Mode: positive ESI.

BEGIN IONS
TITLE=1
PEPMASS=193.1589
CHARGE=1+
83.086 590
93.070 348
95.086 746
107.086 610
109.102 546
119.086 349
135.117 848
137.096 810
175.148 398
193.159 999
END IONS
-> Mass differences fit H2O to 175.148, C4H8 to 137.096. Assigned ions: 137.096 C9H13O+, 135.117 C10H15+. C13H21O+; most likely C13H20O as [M+H]+. No structure assigned. RT 9.8 min.
Chance of each structure for C13H20O [M+H]+: 29% beta-ionone, CC(=O)C=CC1=C(C)CCCC1(C)C; 4% 2-methyl-3-(2,6,6-trimethylcyclohex-2-en-1-yl)prop-2-enal, CC(C=O)=CC1C(C)=CCCC1(C)C; 4% 3a,6-dimethyl-6a-propan-2-yl-3,4-dihydro-1H-pentalen-2-one, CC1=CCC2(C)CC(=O)CC12C(C)C; 3% CC(C)=C1CCC2(C)CC(=O)CC12C; 60% other

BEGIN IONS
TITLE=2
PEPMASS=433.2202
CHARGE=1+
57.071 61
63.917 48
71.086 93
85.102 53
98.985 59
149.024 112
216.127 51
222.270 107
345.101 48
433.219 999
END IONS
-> Best ion formula, uncertain: C22H34NaO7+. A better scan would help confirm this. RT 9.8 min.

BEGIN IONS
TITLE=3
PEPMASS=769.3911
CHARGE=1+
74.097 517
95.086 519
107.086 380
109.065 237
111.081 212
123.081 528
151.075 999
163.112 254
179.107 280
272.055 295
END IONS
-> Assigned ions: 151.075 C9H11O2+, 123.081 C8H11O+. Tentatively CCCNCc1c2c(O)c3c(O)c(C)c4c(c3c1O)C(=O)C(C)(OC=CC(OC)C(C)C(OC(C)=O)C(C)C(O)C(C)C(O)C(C)C=CC=C(C)C(=O)N2)O4 or a related isomer (C41H56N2O12, [M+H]+). RT 10.0 min.
Chance of each structure for C41H56N2O12 [M+H]+: 29% CCN(CC)C(=O)COc1cc2c(O)c3c(O)c(C)c4c(c13)C(=O)C(C)(OC=CC(OC)C(C)C(O)C(C)C(O)C(C)C(O)C(C)C=CC=C(C)C(=O)N2)O4; 7% CCCNCc1c2c(O)c3c(O)c(C)c4c(c3c1O)C(=O)C(C)(OC=CC(OC)C(C)C(OC(C)=O)C(C)C(O)C(C)C(O)C(C)C=CC=C(C)C(=O)N2)O4; 64% other

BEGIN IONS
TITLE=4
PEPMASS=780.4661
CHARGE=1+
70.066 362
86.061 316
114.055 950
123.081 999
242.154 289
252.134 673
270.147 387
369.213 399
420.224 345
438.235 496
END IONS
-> By mass alone: 123.081 C8H11O+, 114.055 C5H8NO2+. RT 9.5 min.

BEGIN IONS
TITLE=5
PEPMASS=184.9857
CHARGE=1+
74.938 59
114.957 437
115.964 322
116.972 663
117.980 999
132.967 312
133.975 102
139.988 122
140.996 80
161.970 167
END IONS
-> Likely inorganic or metal-containing ion. RT 9.9 min.

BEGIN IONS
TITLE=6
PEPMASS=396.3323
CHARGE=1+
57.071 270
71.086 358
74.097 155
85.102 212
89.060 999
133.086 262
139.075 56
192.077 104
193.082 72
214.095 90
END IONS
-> Fragments: 133.086 C6H13O3+, 89.060 C4H9O2+, 71.086 C5H11+, 57.071 C4H9+. Tentatively 2-[2-[2-[2-(2-decoxyethoxy)ethoxy]ethoxy]ethoxy]ethanol, CCCCCCCCCCOCCOCCOCCOCCOCCO or a related isomer (C20H42O6, [M+NH4]+). Likely class: Organooxygen compounds. RT 10.0 min.
Chance of each structure for C20H42O6 [M+NH4]+: 62% 2-[2-[2-[2-(2-decoxyethoxy)ethoxy]ethoxy]ethoxy]ethanol, CCCCCCCCCCOCCOCCOCCOCCOCCO; 38% other

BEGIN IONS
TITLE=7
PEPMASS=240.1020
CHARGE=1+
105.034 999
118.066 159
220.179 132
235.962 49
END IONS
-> C15H14NO2+; most likely C15H13NO2 as [M+H]+. No structure assigned. RT 9.5 min.
Chance of each structure for C15H13NO2 [M+H]+: 7% n-(2-oxo-2-phenylethyl)benzamide, O=C(CNC(=O)c1ccccc1)c1ccccc1; 3% [(E)-1-phenylethylideneamino] benzoate, CC(=NOC(=O)c1ccccc1)c1ccccc1; 90% other

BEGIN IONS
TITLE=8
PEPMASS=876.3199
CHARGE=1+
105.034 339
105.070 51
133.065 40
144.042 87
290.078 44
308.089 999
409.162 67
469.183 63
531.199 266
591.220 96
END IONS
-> Tentatively Paclitaxel, CC(=O)OC1C(=O)C2(C)C(O)CC3OCC3(OC(C)=O)C2C(OC(=O)c2ccccc2)C2(O)CC(OC(=O)C(O)C(NC(=O)c3ccccc3)c3ccccc3)C(C)=C1C2(C)C (C47H51NO14, [M+Na]+). Likely class: Prenol lipids. RT 9.4 min.
Chance of each structure for C47H51NO14 [M+Na]+: 56% Paclitaxel, CC(=O)OC1C(=O)C2(C)C(O)CC3OCC3(OC(C)=O)C2C(OC(=O)c2ccccc2)C2(O)CC(OC(=O)C(O)C(NC(=O)c3ccccc3)c3ccccc3)C(C)=C1C2(C)C; 5% CC(=O)OC1C(=O)C2(C)C(O)CC3OCC3(OC(=O)c3ccccc3)C2C(OC(C)=O)C2(O)CC(OC(=O)C(O)C(NC(=O)c3ccccc3)c3ccccc3)C(C)=C1C2(C)C; 4% CC(=O)OC1C(=O)C2(C)C(O)CC(OC(C)=O)C3(CO3)C2C(OC(=O)c2ccccc2)C2(O)CC(OC(=O)C(O)C(NC(=O)c3ccccc3)c3ccccc3)C(C)=C1C2(C)C; 35% other

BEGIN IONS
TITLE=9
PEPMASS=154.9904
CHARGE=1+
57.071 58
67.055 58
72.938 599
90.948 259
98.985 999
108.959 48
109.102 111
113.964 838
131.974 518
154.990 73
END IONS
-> Likely inorganic or metal-containing ion. RT 9.9 min.

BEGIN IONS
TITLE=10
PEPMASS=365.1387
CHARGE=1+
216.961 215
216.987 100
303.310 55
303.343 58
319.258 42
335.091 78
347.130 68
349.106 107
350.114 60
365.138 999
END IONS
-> Composition C22H21O5+; not identified further. A better scan would help confirm this. RT 9.9 min.

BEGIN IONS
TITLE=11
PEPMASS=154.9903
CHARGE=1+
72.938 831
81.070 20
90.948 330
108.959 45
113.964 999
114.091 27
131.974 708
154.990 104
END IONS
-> Likely inorganic or metal-containing ion. RT 9.5 min.

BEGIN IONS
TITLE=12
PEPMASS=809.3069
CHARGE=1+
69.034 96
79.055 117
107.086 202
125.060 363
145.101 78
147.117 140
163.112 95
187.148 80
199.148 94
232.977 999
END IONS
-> Tentatively CCc1c(Cl)c(O)c(Cl)c(O)c1C(=O)OC1C(C)OC(OCC2=CC=CCC(O)C(C)=CC(CC)C=C(C)C=C(C)C3CC(OC2=O)C(C)O3)C(OC)C1O or a related isomer (C41H54Cl2O12, [M+H]+). RT 9.8 min.
Chance of each structure: 30% CCc1c(Cl)c(O)c(Cl)c(O)c1C(=O)OC1C(C)OC(OCC2=CC=CCC(O)C(C)=CC(CC)C(O)C(C)=CC(C)=CCC(C(C)O)OC2=O)C(OC)C1O as [M+H-H2O]+; 10% CCc1c(Cl)c(O)c(Cl)c(O)c1C(=O)OC1C(C)OC(OCC2=CC=CCC(O)C(C)=CC(CC)C=C(C)C=C(C)C3CC(OC2=O)C(C)O3)C(OC)C1O as [M+H]+; 60% other

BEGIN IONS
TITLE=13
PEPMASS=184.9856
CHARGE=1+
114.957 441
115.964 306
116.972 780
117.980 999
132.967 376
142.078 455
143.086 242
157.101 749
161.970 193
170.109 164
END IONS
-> Likely inorganic or metal-containing ion. A better scan would help confirm this. RT 9.4 min.

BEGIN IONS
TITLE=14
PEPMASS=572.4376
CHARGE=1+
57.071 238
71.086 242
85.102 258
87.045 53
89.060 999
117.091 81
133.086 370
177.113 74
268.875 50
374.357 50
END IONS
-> Fragment formulas: 133.086 C6H13O3+, 89.060 C4H9O2+. Tentatively CCCCCCCCCCOCCOCCOCCOCCOCCOCCOCCOCCOCCO or a related isomer (C28H58O10, [M+NH4]+). Likely class: Organooxygen compounds. RT 9.9 min.
Chance of each structure for C28H58O10 [M+NH4]+: 52% CCCCCCCCCCOCCOCCOCCOCCOCCOCCOCCOCCOCCO; 4% CC(C)CCCCCCCOCCOCCOCCOCCOCCOCCOCCOCCOCCO; 44% other

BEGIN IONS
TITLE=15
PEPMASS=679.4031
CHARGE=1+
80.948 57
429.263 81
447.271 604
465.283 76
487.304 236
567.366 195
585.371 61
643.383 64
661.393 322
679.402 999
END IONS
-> Mass differences fit H2O to 661.393, 2 H2O to 643.383. Tentatively Monensin B, COC(C(C)C(=O)O)C(C)C1OC2(CCC(C)(C3CCC(C)(C4OC(C5OC(O)(CO)C(C)CC5C)CC4C)O3)O2)CC(O)C1C or a related isomer (C35H60O11, [M+Na]+). Likely class: Fatty Acyls. RT 9.6 min.
Chance of each structure for C35H60O11 [M+Na]+: 25% Monensin B, COC(C(C)C(=O)O)C(C)C1OC2(CCC(C)(C3CCC(C)(C4OC(C5OC(O)(CO)C(C)CC5C)CC4C)O3)O2)CC(O)C1C; 75% other

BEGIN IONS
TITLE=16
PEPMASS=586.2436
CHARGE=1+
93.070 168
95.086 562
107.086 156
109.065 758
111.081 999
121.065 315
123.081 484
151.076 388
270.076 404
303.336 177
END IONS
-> By mass alone: 151.076 C9H11O2+, 123.081 C8H11O+, 121.065 C8H9O+, 111.081 C7H11O+, 109.065 C7H9O+, 95.086 C7H11+, 93.070 C7H9+. Ranked ion formulas (unconfirmed): C34H36NO8+ 0.76. The first would be C34H35NO8 as [M+H]+. RT 10.0 min.

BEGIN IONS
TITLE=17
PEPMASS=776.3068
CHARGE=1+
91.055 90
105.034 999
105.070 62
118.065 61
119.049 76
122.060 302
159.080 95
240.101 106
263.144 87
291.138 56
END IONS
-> Peaks explained: 159.080 C11H11O+, 122.060 C7H8NO+, 105.034 C7H5O+, 91.055 C7H7+. Best ion formula, uncertain: C45H46NO11+. RT 9.4 min.
Chance of each structure: 14% CC(=O)OC1C2=C(C)C(OC(=O)C(O)C(NC(=O)c3ccccc3)c3ccccc3)CC(O)(C(OC(=O)c3ccccc3)c3ccccc3C1OC(C)=O)C2(C)C as [M+H]+; 7% C=C1C2=CC(=O)C3(C)C(O)CC4OCC4(OC(C)=O)C3C(OC(=O)c3ccccc3)C(O)(CC1OC(=O)C(O)C(NC(=O)c1ccccc1)c1ccccc1)C2(C)C as [M+H-H2O]+; 79% other

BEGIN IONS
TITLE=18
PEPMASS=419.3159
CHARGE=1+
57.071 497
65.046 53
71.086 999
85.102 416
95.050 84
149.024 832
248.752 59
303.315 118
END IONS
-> C26H43O4+; most likely C26H42O4 as [M+H]+. No structure assigned. RT 9.7 min.
Chance of each structure for C26H42O4 [M+H]+: 30% Diisononyl phthalate, CC(C)CCCCCCOC(=O)c1ccccc1C(=O)OCCCCCCC(C)C; 5% Bis(3,5,5-trimethylhexyl) phthalate, CC(CCOC(=O)c1ccccc1C(=O)OCCC(C)CC(C)(C)C)CC(C)(C)C; 3% bis(2,4-dimethylheptyl) benzene-1,2-dicarboxylate, CCCC(C)CC(C)COC(=O)c1ccccc1C(=O)OCC(C)CC(C)CCC; 62% other

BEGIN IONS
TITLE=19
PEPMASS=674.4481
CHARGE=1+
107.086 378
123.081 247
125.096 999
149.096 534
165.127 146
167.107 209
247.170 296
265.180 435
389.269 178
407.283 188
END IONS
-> Tentatively Monensin B, COC(C(C)C(=O)O)C(C)C1OC2(CCC(C)(C3CCC(C)(C4OC(C5OC(O)(CO)C(C)CC5C)CC4C)O3)O2)CC(O)C1C or a related isomer (C35H60O11, [M+NH4]+). Likely class: Fatty Acyls. RT 9.7 min.
Chance of each structure for C35H60O11 [M+NH4]+: 24% Monensin B, COC(C(C)C(=O)O)C(C)C1OC2(CCC(C)(C3CCC(C)(C4OC(C5OC(O)(CO)C(C)CC5C)CC4C)O3)O2)CC(O)C1C; 5% CCC1(C2OC(C3OC(O)(CO)C(C)CC3C)CC2C)CCC(C2(C)CCC3(CC(O)C(C)C(C(C)C(O)C(C)C(=O)O)O3)O2)O1; 71% other

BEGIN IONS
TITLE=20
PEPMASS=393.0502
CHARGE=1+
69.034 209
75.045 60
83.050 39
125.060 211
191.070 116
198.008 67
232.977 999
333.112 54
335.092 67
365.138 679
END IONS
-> By mass alone: 125.060 C7H9O2+, 75.045 C3H7O2+. RT 9.8 min.

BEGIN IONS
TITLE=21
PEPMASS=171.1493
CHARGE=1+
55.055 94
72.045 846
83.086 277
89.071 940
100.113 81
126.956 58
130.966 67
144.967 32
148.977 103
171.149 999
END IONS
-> C9H19N2O+; most likely C9H18N2O as [M+H]+. No structure assigned. RT 9.7 min.
Chance of each structure for C9H18N2O [M+H]+: 15% 3-Cyclohexyl-1,1-dimethylurea, CN(C)C(=O)NC1CCCCC1; 85% other

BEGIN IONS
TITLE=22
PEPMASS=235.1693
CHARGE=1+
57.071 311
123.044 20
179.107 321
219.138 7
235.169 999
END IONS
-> Mass differences fit C4H8 to 179.107. Tentatively 3,5-Ditert-butyl-4-hydroxybenzaldehyde, CC(C)(C)c1cc(C=O)cc(C(C)(C)C)c1O (C15H22O2, [M+H]+). RT 10.0 min.
Chance of each structure for C15H22O2 [M+H]+: 59% 3,5-Ditert-butyl-4-hydroxybenzaldehyde, CC(C)(C)c1cc(C=O)cc(C(C)(C)C)c1O; 6% 3,5-Di-tert-butylsalicylaldehyde, CC(C)(C)c1cc(C=O)c(O)c(C(C)(C)C)c1; 35% other

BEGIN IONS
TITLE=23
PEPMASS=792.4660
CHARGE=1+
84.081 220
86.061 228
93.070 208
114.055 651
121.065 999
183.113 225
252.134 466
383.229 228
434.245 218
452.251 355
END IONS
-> By mass alone: 121.065 C8H9O+, 114.055 C5H8NO2+, 93.070 C7H9+, 86.061 C4H8NO+. RT 9.5 min.

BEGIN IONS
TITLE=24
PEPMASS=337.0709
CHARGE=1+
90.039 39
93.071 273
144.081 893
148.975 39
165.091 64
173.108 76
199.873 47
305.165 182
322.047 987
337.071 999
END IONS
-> By mass alone: 173.108 C11H13N2+, 165.091 C10H13O2+, 144.081 C10H10N+. RT 9.7 min.

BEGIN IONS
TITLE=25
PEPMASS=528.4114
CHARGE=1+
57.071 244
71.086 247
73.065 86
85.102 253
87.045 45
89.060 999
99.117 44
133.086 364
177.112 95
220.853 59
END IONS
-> Likely CCCCCCCCCCOCCOCCOCCOCCOCCOCCOCCOCCO or a close isomer (C26H54O9, [M+NH4]+). RT 9.9 min.
Chance of each structure for C26H54O9 [M+NH4]+: 71% CCCCCCCCCCOCCOCCOCCOCCOCCOCCOCCOCCO; 29% other

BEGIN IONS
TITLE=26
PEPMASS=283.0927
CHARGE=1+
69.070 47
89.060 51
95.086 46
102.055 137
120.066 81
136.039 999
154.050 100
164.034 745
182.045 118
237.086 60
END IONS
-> Tentatively N-(3-formamido-2-hydroxybenzoyl)-l-threonine, CC(O)C(NC(=O)c1cccc(NC=O)c1O)C(=O)O or a related isomer (C12H14N2O6, [M+H]+). RT 9.9 min.
Chance of each structure for C12H14N2O6 [M+H]+: 29% N-(3-formamido-2-hydroxybenzoyl)-l-threonine, CC(O)C(NC(=O)c1cccc(NC=O)c1O)C(=O)O; 5% COC(=O)C(CO)NC(=O)c1cccc(NC=O)c1O; 4% CC(OC(=O)c1cccc(NC=O)c1O)C(N)C(=O)O (in silico); 62% other

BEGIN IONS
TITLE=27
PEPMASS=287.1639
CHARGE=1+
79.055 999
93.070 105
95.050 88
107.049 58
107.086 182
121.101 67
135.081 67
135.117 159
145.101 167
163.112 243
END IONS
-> Best ion formula, uncertain: C18H23O3+. This spectrum alone may not be enough to confirm it. RT 9.8 min.

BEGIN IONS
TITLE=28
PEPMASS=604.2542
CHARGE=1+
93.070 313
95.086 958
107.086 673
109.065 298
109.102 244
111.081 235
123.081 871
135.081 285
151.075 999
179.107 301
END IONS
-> Best ion formula, uncertain: C34H38NO9+. RT 10.0 min.
Chance of each structure for C34H41NO11 [M+H-2H2O]+: 10% Demethyl-desacetyl-rifamycin S, CC1=CC=CC(C)C(O)C(C)C(O)C(C)C(O)C(C)C(O)C=COC2(C)Oc3c(C)c(O)c4c(c3C2=O)C(=O)C=C(NC1=O)C4=O; 90% other

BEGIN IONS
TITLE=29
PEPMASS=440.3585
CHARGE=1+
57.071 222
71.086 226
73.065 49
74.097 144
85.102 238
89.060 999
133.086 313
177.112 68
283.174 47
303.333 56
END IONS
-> Tentatively CCCCCCCCCCOCCOCCOCCOCCOCCOCCO or a related isomer (C22H46O7, [M+NH4]+). Likely class: Organooxygen compounds. RT 9.9 min.
Chance of each structure for C22H46O7 [M+NH4]+: 62% CCCCCCCCCCOCCOCCOCCOCCOCCOCCO; 6% CC(C)CCCCCCCOCCOCCOCCOCCOCCOCCO; 32% other

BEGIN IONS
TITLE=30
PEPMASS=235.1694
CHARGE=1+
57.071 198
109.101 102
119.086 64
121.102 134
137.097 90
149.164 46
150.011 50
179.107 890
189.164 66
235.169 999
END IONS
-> Mass differences fit C4H8 to 179.107. C15H23O2+; most likely C15H22O2 as [M+H]+. No structure assigned. RT 9.5 min.
Chance of each structure for C15H22O2 [M+H]+: 44% 3,5-Ditert-butyl-4-hydroxybenzaldehyde, CC(C)(C)c1cc(C=O)cc(C(C)(C)C)c1O; 16% 3,5-Di-tert-butylsalicylaldehyde, CC(C)(C)c1cc(C=O)c(O)c(C(C)(C)C)c1; 5% 3,5-Di-tert-butylbenzoic acid, CC(C)(C)c1cc(C(=O)O)cc(C(C)(C)C)c1; 35% other

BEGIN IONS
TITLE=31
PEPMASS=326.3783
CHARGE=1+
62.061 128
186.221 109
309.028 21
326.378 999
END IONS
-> Best ion formula, uncertain: C22H48N+. RT 9.8 min.

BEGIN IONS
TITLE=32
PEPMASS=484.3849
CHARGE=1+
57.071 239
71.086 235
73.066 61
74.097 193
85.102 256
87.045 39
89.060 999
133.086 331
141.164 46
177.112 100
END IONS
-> Tentatively CCCCCCCCCCOCCOCCOCCOCCOCCOCCOCCO or a related isomer (C24H50O8, [M+NH4]+). RT 9.9 min.
Chance of each structure for C24H50O8 [M+NH4]+: 66% CCCCCCCCCCOCCOCCOCCOCCOCCOCCOCCO; 34% other

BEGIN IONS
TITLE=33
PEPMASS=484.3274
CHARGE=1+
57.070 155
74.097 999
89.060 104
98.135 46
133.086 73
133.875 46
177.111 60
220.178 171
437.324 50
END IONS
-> By mass alone: 133.086 C6H13O3+, 89.060 C4H9O2+. RT 9.7 min.

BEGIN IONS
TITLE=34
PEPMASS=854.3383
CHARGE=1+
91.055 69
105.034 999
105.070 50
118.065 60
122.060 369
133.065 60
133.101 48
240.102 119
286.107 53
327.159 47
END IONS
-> Fragments: 240.102 C15H14NO2+, 122.060 C7H8NO+, 105.034 C7H5O+, 91.055 C7H7+. Tentatively Paclitaxel, CC(=O)OC1C(=O)C2(C)C(O)CC3OCC3(OC(C)=O)C2C(OC(=O)c2ccccc2)C2(O)CC(OC(=O)C(O)C(NC(=O)c3ccccc3)c3ccccc3)C(C)=C1C2(C)C (C47H51NO14, [M+H]+). RT 9.4 min.
Chance of each structure for C47H51NO14 [M+H]+: 53% Paclitaxel, CC(=O)OC1C(=O)C2(C)C(O)CC3OCC3(OC(C)=O)C2C(OC(=O)c2ccccc2)C2(O)CC(OC(=O)C(O)C(NC(=O)c3ccccc3)c3ccccc3)C(C)=C1C2(C)C; 5% CC(=O)OC1C(=O)C2(C)C(O)CC3OCC3(OC(=O)c3ccccc3)C2C(OC(C)=O)C2(O)CC(OC(=O)C(O)C(NC(=O)c3ccccc3)c3ccccc3)C(C)=C1C2(C)C; 42% other

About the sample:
MS platform: Q Exactive HF
Preparation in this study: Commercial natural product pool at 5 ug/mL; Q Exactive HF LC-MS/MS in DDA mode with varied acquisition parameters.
Dose: 5 ug/mL
Material: commercial natural products pool
Method: DDA, dynamic exclusion on
Dataset: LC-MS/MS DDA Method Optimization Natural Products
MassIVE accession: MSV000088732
